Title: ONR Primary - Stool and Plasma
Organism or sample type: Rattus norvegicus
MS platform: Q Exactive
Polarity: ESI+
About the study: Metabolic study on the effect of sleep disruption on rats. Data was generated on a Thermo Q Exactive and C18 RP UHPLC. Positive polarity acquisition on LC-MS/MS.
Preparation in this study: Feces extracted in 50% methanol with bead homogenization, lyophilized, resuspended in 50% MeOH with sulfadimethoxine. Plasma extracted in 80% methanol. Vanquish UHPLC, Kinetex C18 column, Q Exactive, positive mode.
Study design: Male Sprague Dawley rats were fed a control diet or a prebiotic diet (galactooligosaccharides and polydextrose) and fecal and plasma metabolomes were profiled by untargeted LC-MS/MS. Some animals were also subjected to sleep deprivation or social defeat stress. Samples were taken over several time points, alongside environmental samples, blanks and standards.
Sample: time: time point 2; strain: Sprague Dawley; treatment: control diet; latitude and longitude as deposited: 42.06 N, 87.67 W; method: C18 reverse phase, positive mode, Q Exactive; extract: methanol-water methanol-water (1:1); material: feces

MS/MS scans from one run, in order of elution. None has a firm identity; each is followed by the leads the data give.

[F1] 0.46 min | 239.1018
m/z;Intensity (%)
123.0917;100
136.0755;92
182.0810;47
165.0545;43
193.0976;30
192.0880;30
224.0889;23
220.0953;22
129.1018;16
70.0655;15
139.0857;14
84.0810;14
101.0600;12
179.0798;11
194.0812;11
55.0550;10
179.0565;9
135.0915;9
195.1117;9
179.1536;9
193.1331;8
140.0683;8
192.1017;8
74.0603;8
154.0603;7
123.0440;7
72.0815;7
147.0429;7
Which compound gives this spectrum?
Likely Gly-Tyr, NCC(=O)NC(Cc1ccc(O)cc1)C(=O)O or a close isomer (C11H14N2O4, [M+H]+). Estimated probability 0.74.
Peaks: m/z 194.0812 C10H12NO3+ (loss of CH3NO); m/z 193.0976 C10H13N2O2+ (loss of CH2O2); m/z 182.0810 C9H12NO3+ (loss of C2H3NO); m/z 165.0545 C9H9O3+ (loss of C2H6N2O); m/z 136.0755 C8H10NO+; m/z 135.0915 C8H11N2+; m/z 123.0917 C7H11N2+; m/z 123.0440 C7H7O2+; m/z 101.0600 C5H9O2+; m/z 84.0810 C5H10N+; m/z 74.0603 C3H8NO+; m/z 72.0815 C4H10N+; m/z 70.0655 C4H8N+; m/z 55.0550 C4H7+
Ranked candidates for C11H14N2O4 [M+H]+: Gly-Tyr, NCC(=O)NC(Cc1ccc(O)cc1)C(=O)O: 0.74; none of these: 0.26

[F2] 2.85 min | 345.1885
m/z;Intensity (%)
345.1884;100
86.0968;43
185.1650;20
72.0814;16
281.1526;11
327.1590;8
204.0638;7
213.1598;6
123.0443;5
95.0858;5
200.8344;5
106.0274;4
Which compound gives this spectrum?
Small ions: 123.0443 C7H7O2+, 95.0858 C7H11+, 86.0968 C5H12N+. Often a marker: 86.0968 (leucine or isoleucine immonium); isomers are possible.

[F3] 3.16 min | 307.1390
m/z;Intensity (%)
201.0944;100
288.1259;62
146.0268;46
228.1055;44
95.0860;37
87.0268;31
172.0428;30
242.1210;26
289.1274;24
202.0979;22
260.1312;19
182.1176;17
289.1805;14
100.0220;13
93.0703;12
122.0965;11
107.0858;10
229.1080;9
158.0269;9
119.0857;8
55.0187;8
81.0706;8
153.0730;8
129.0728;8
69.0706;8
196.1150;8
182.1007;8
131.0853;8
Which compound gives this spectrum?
Likely formula C13H23NO5S ([M+H]+, ion C13H24NO5S+). What was isolated is the M+1 isotope of that ion. Estimated probability 0.90.

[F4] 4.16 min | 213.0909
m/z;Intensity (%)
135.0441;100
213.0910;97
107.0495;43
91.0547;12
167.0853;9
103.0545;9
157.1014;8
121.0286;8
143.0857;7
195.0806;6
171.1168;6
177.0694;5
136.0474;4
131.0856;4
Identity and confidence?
[M+H]+ of C14H12O2; best candidate, uncertain: Pinosylvin, Oc1cc(O)cc(C=Cc2ccccc2)c1. Likely class: Stilbenes. Estimated probability 0.61.
Peaks: m/z 213.0910 C14H13O2+ precursor; m/z 195.0806 C14H11O+ (loss of H2O); m/z 177.0694 C14H9+ (loss of 2 H2O); m/z 167.0853 C13H11+ (loss of CH2O2); m/z 157.1014 C12H13+ (loss of C2O2); m/z 143.0857 C11H11+ (loss of C3H2O2); m/z 135.0441 C8H7O2+ (loss of C6H6); m/z 131.0856 C10H11+ (loss of C4H2O2); m/z 121.0286 C7H5O2+ (loss of C7H8); m/z 107.0495 C7H7O+; m/z 103.0545 C8H7+; m/z 91.0547 C7H7+
Ranked candidates for C14H12O2 [M+H]+: Pinosylvin, Oc1cc(O)cc(C=Cc2ccccc2)c1: 0.61; 2-phenyl-2,3-dihydro-1-benzofuran-4-ol, Oc1cccc2c1CC(c1ccccc1)O2: 0.04; none of these: 0.35

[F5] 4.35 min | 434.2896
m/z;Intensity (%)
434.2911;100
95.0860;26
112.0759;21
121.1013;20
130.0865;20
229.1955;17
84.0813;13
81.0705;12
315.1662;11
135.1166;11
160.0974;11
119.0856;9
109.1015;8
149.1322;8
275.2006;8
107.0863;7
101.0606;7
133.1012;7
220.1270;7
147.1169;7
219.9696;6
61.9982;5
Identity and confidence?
Likely formula C25H39NO5 ([M+H]+, ion C25H40NO5+). Estimated probability 0.75.
Peaks: m/z 434.2911 C25H40NO5+ precursor; m/z 275.2006 C18H27O2+; m/z 229.1955 C17H25+; m/z 160.0974 C7H14NO3+; m/z 149.1322 C11H17+; m/z 147.1169 C11H15+; m/z 135.1166 C10H15+; m/z 133.1012 C10H13+; m/z 130.0865 C6H12NO2+; m/z 121.1013 C9H13+; m/z 119.0856 C9H11+; m/z 112.0759 C6H10NO+; m/z 109.1015 C8H13+; m/z 107.0863 C8H11+; m/z 101.0606 C5H9O2+; m/z 95.0860 C7H11+; m/z 84.0813 C5H10N+; m/z 81.0705 C6H9+

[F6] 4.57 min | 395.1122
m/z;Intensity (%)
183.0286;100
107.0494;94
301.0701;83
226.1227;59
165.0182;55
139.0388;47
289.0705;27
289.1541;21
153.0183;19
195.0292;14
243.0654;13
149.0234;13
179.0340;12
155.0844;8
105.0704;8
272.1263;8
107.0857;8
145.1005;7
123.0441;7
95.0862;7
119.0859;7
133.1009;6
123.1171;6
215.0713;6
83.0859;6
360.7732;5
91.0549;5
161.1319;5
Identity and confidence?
Likely formula C22H18O7 ([M+H]+, ion C22H19O7+). Estimated probability 0.95.
Peaks: m/z 289.0705 C15H13O6+; m/z 243.0654 C14H11O4+; m/z 215.0713 C13H11O3+; m/z 195.0292 C9H7O5+; m/z 183.0286 C8H7O5+; m/z 179.0340 C9H7O4+; m/z 165.0182 C8H5O4+; m/z 153.0183 C7H5O4+; m/z 149.0234 C8H5O3+; m/z 145.1005 C11H13+; m/z 139.0388 C7H7O3+; m/z 133.1009 C10H13+; m/z 123.0441 C7H7O2+; m/z 119.0859 C9H11+; m/z 107.0857 C8H11+; m/z 107.0494 C7H7O+; m/z 105.0704 C8H9+; m/z 95.0862 C7H11+; m/z 91.0549 C7H7+; m/z 83.0859 C6H11+
Ranked candidates for C22H18O7 [M+H]+: O=C1c2c(O)cc(O)c(Cc3ccccc3O)c2OC(c2ccc(O)cc2)C1O (in silico): 0.11; Gericudranin E, O=C1c2c(cc(O)c(Cc3ccc(O)cc3)c2O)OC(c2ccc(O)cc2)C1O: 0.04; O=C1c2c(cc(O)c(Cc3ccccc3O)c2O)OC(c2ccc(O)cc2)C1O (in silico): 0.03; none of these: 0.82

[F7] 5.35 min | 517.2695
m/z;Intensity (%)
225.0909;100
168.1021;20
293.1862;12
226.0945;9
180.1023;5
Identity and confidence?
Ranked ion formulas (unconfirmed): C31H37N2O5+ (score 0.63, explains 72%). Assuming C31H37N2O5+: main product ions: 293.1862 C16H25N2O3+, 225.0909 C15H13O2+, 180.1023 C10H14NO2+, 168.1021 C9H14NO2+.
